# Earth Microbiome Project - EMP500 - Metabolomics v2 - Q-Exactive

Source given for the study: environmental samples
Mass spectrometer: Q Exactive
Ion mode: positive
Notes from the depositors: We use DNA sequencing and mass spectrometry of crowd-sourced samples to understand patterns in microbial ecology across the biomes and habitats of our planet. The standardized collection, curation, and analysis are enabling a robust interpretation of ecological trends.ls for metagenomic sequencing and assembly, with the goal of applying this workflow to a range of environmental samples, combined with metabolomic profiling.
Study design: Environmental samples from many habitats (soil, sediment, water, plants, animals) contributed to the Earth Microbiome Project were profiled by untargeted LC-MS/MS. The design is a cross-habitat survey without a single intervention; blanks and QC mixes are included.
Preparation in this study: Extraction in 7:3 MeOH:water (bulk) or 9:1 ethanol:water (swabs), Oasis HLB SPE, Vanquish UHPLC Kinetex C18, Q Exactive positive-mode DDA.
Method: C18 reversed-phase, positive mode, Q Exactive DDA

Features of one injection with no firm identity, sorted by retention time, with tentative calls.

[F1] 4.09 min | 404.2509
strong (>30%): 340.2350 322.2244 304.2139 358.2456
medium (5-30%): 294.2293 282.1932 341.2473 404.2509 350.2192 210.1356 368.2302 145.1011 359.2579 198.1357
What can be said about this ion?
Best ion formula, uncertain: C24H35O5+. What was isolated is the M+1 isotope of that ion.

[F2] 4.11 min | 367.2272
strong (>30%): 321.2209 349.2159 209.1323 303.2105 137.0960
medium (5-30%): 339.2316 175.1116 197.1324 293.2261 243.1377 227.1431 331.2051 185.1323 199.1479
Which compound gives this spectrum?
[M+H-2H2O]+ of C24H34O5; probably Dehydrocholic acid, CC(CCC(=O)O)C1CCC2C3C(=O)CC4CC(=O)CCC4(C)C3CC(=O)C12C or a near isomer. Estimated probability 0.82.
Ranked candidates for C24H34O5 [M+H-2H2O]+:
48% Dehydrocholic acid, CC(CCC(=O)O)C1CCC2C3C(=O)CC4CC(=O)CCC4(C)C3CC(=O)C12C
6% 3,12,15-Trioxo-5beta-cholan-24-oic Acid, CC(CCC(=O)O)C1CC(=O)C2C3CCC4CC(=O)CCC4(C)C3CC(=O)C12C
5% CC(CCC(=O)O)C1CCC2C3CC(=O)C4CC(=O)CCC4(C)C3CC(=O)C12C
41% none of these
Peaks:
349.2159: C24H29O2+ loss of H2O
339.2316: C23H31O2+ loss of CO
331.2051: C24H27O+ loss of 2 H2O
321.2209: C23H29O+ loss of CH2O2
303.2105: C23H27+ loss of CH2O2 + H2O
293.2261: C22H29+ loss of C2H2O3
243.1377: C16H19O2+ loss of C8H12O
227.1431: C16H19O+ loss of C8H12O2
209.1323: C16H17+ loss of C8H14O3
199.1479: C15H19+ loss of C9H12O3
197.1324: C15H17+ loss of C9H14O3
185.1323: C14H17+ loss of C10H14O3
175.1116: C12H15O+ loss of C12H16O2
137.0960: C9H13O+

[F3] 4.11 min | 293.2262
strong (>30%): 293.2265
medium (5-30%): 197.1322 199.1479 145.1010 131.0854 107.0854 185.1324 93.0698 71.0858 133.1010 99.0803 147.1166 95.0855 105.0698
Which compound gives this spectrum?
Best ion formula, uncertain: C22H29+. May be an in-source fragment. Estimated probability 0.76.
Peaks:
293.2265: C22H29+ (precursor)
199.1479: C15H19+ loss of C7H10
197.1322: C15H17+ loss of C7H12
185.1324: C14H17+ loss of C8H12
147.1166: C11H15+ loss of C11H14
145.1010: C11H13+ loss of C11H16
131.0854: C10H11+ loss of C12H18
107.0854: C8H11+ loss of C14H18
105.0698: C8H9+ loss of C14H20
95.0855: C7H11+ loss of C15H18
93.0698: C7H9+
71.0858: C5H11+

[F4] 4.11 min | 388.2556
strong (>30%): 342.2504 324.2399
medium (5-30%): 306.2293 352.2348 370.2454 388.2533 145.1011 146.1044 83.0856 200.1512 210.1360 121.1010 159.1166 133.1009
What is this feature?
Best ion formula, uncertain: C24H35O4+. What was isolated is the M+1 isotope of that ion.

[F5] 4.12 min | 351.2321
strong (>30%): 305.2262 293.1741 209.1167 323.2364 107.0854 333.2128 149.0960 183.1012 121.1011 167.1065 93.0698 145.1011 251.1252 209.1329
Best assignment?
Best ion formula, uncertain: C24H31O2+. A better scan would help confirm this. Estimated probability 0.77.
Peaks:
323.2364: C23H31O+ loss of CO
305.2262: C23H29+ loss of CH2O2
209.1329: C16H17+ loss of C8H14O2
167.1065: C10H15O2+ loss of C14H16
149.0960: C10H13O+
145.1011: C11H13+
107.0854: C8H11+
93.0698: C7H9+

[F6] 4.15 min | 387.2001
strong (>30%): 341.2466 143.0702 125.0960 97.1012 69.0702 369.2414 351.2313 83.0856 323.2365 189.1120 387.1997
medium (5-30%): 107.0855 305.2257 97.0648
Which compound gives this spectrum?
Ion C19H31O8+, likely [M+H]+ of C19H30O8; structure open. A better scan would help confirm this. Estimated probability 0.72.
Peaks:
387.1997: C19H31O8+ (precursor)
189.1120: C9H17O4+ loss of C10H14O4
143.0702: C7H11O3+
125.0960: C8H13O+
107.0855: C8H11+
97.1012: C7H13+
97.0648: C6H9O+
83.0856: C6H11+
69.0702: C5H9+

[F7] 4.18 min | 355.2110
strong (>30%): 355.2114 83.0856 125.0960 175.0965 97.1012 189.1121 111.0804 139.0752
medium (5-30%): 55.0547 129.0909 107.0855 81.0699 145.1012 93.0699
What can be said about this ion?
Best ion formula, uncertain: C19H31O6+. Estimated probability 0.78.
Peaks:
355.2114: C19H31O6+ (precursor)
189.1121: C9H17O4+ loss of C10H14O2
175.0965: C8H15O4+ loss of C11H16O2
145.1012: C11H13+
139.0752: C8H11O2+
129.0909: C7H13O2+
125.0960: C8H13O+
111.0804: C7H11O+
107.0855: C8H11+
97.1012: C7H13+
93.0699: C7H9+
83.0856: C6H11+
81.0699: C6H9+
55.0547: C4H7+

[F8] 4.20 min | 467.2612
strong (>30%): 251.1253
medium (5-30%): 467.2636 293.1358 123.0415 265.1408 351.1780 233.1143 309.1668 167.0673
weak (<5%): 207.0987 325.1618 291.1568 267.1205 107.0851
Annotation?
Best ion formula, uncertain: C23H40NaO8+. Estimated probability 0.70.
Peaks:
467.2636: C23H40NaO8+ (precursor)
351.1780: C17H28NaO6+ loss of C6H12O2
325.1618: C15H26NaO6+ loss of C8H14O2
309.1668: C15H26NaO5+ loss of C8H14O3
293.1358: C14H22NaO5+ loss of C9H18O3
265.1408: C13H22NaO4+
251.1253: C12H20NaO4+
233.1143: C12H18NaO3+
207.0987: C10H16NaO3+
167.0673: C7H12NaO3+
123.0415: C5H8NaO2+
